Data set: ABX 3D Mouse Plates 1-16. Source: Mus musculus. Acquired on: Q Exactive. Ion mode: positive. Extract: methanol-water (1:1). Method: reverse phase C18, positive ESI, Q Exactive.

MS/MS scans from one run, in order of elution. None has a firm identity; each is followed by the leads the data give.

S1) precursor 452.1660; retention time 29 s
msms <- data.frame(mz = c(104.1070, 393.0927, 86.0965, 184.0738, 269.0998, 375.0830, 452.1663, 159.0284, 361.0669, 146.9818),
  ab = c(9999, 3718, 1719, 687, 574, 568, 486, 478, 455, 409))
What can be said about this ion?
Precursor loses C3H9N to 393.0927. Formula candidates: C20H26N3O9+ (score 0.69, explains 80%). Top candidate: [M+H]+ of C20H25N3O9. If C20H26N3O9+: assigned ions: 393.0927 C17H17N2O9+, 375.0830 C17H15N2O8+, 159.0284 C6H7O5+, 104.1070 C5H14NO+, 86.0965 C5H12N+. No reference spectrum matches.

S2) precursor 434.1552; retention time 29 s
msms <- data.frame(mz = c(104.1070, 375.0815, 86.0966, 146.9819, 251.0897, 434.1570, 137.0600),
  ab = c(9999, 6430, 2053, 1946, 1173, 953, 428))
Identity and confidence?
A weak lead: LPC 8:2;O2, C16H30NO9P, [M+Na]+. Another ion of the same compound would help confirm this. (p = 0.57).
Fragment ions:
- 86.0966 C5H12N+
- 104.1070 C5H14NO+
- 137.0600 C8H9O2+
- 146.9819 C2H5NaO4P+
- 251.0897 C11H16NaO5+
- 375.0815 C13H21NaO9P+ loss of C3H9N
- 434.1570 C16H30NNaO9P+ (precursor)

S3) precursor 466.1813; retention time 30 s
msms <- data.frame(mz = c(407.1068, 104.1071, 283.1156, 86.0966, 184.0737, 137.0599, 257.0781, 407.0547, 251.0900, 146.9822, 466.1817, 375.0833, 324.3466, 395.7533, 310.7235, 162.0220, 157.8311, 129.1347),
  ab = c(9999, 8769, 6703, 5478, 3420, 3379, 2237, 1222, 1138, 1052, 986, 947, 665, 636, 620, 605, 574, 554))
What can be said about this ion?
A weak lead: LPC 9:1;O3, C17H34NO10P, [M+Na]+. (p = 0.79).
Fragment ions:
- 86.0966 C5H12N+
- 104.1071 C5H14NO+
- 137.0599 C8H9O2+
- 146.9822 C2H5NaO4P+
- 257.0781 C8H18O7P+
- 283.1156 C12H20NaO6+
- 407.1068 C14H25NaO10P+ loss of C3H9N
- 466.1817 C17H34NNaO10P+ (precursor)

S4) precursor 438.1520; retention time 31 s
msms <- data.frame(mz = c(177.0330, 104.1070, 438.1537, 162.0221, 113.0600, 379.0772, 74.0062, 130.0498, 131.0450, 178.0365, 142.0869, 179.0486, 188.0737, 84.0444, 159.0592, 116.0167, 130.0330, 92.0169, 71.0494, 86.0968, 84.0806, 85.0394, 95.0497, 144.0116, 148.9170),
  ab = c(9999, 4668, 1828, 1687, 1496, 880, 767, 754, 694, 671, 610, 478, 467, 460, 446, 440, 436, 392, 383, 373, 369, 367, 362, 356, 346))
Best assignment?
Fragments with one fitting formula: 142.0869 C7H12NO2+, 130.0498 C5H8NO3+, 113.0600 C6H9O2+, 104.1070 C5H14NO+. Formula candidates: C20H28N3O4S2+ (score 0.25, explains 96%). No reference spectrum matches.

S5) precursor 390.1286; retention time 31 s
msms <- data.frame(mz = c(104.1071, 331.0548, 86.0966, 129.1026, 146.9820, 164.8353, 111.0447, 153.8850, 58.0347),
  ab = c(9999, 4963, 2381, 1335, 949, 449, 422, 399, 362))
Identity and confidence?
Precursor loses C3H9N to 331.0548. Fragments with one fitting formula: 129.1026 C6H13N2O+, 104.1071 C5H14NO+, 86.0966 C5H12N+. Formula candidates: C18H20N3O7+ (score 0.18, explains 75%). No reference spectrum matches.

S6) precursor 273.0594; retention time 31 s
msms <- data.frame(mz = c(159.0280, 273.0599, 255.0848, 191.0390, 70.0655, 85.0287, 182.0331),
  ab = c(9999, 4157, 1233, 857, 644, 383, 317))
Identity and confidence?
Likely formula C10H10N4O4 ([M+Na]+, ion C10H10N4NaO4+). (p = 0.77).
Chance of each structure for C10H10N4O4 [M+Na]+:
- O=c1[nH]cnc2c1ncn2C1OC(CO)C2OC21 (9%)
- O=c1[nH]cnc2c1ncn2C1OC(CO)=CC1O (3%)
- not listed (88%)
Fragment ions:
- 70.0655 C4H8N+
- 159.0280 C5H4N4NaO+
- 273.0599 C10H10N4NaO4+ (precursor)

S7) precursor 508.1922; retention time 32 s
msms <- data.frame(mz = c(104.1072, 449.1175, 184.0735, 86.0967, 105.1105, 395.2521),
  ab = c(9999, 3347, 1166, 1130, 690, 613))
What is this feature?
Fragments with one fitting formula: 104.1072 C5H14NO+, 86.0967 C5H12N+. Formula: undetermined. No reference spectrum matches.

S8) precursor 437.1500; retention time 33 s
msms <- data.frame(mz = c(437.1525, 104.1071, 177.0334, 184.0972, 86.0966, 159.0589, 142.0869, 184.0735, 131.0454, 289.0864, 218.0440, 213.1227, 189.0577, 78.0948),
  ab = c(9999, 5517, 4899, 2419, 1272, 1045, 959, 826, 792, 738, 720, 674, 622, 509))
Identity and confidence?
Fragments with one fitting formula: 142.0869 C7H12NO2+, 104.1071 C5H14NO+, 86.0966 C5H12N+. Formula candidates: C27H21N2O4+ (score 0.41, explains 88%); C22H26N2NaO4S+ (score 0.11, explains 95%). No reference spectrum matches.

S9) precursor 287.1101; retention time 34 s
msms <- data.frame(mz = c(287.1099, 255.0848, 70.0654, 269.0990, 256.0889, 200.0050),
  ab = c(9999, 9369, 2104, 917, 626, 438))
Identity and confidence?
Precursor loses CH4O to 255.0848. Fragments with one fitting formula: 70.0654 C4H8N+. Formula: undetermined. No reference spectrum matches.

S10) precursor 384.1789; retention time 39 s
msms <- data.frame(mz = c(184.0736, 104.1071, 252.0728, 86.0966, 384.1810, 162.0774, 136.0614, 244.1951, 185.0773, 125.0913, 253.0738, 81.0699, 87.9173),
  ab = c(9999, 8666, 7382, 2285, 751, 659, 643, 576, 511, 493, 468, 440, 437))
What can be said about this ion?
A weak lead: LPC 7:1;O, C15H30NO8P, [M+H]+. (p = 0.63).
Fragment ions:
- 81.0699 C6H9+
- 86.0966 C5H12N+
- 104.1071 C5H14NO+
- 136.0614 C4H10NO4+
- 184.0736 C5H15NO4P+
- 384.1810 C15H31NO8P+ (precursor)

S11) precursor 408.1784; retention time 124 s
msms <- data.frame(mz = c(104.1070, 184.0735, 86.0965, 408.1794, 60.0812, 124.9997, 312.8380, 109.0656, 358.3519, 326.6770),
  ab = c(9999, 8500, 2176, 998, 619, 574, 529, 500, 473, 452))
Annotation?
Fragments with one fitting formula: 109.0656 C7H9O+, 104.1070 C5H14NO+, 86.0965 C5H12N+, 60.0812 C3H10N+. Formula candidates: C17H31NO8P+ (score 0.23, explains 82%); C22H27NNaO5+ (score 0.11, explains 82%). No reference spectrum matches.

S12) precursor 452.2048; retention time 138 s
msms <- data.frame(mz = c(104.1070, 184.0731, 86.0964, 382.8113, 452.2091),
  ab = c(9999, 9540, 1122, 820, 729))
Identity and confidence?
Tentative composition C19H35NO9P+. Likely class: Glycerophospholipids. (p = 0.60).
Fragment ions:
- 86.0964 C5H12N+
- 104.1070 C5H14NO+
- 184.0731 C5H15NO4P+
- 452.2091 C19H35NO9P+ (precursor)

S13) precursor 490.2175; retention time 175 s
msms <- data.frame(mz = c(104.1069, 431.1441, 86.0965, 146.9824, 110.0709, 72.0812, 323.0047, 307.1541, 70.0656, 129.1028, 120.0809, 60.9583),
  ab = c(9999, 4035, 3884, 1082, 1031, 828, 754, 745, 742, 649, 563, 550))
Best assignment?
A weak lead: LPC 12:2;O2, C20H38NO9P, [M+Na]+. (p = 0.61).
Fragment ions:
- 70.0656 C4H8N+
- 72.0812 C4H10N+
- 86.0965 C5H12N+
- 104.1069 C5H14NO+
- 120.0809 C8H10N+
- 146.9824 C2H5NaO4P+
- 307.1541 C17H23O5+
- 431.1441 C17H29NaO9P+ loss of C3H9N

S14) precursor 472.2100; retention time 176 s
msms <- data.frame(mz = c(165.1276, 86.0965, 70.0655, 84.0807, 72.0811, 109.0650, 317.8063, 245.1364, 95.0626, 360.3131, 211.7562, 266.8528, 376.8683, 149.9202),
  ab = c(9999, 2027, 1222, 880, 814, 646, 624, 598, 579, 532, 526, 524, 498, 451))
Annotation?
Fragments with one fitting formula: 165.1276 C11H17O+, 109.0650 C7H9O+, 86.0965 C5H12N+, 84.0807 C5H10N+, 72.0811 C4H10N+, 70.0655 C4H8N+. Formula candidates: C22H35NO8P+ (score 0.46, explains 64%). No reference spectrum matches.

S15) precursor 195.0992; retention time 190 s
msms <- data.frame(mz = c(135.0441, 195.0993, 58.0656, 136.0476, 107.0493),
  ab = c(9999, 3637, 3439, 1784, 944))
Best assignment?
Fragments with one fitting formula: 58.0656 C3H8N+. Formula: undetermined. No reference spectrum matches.
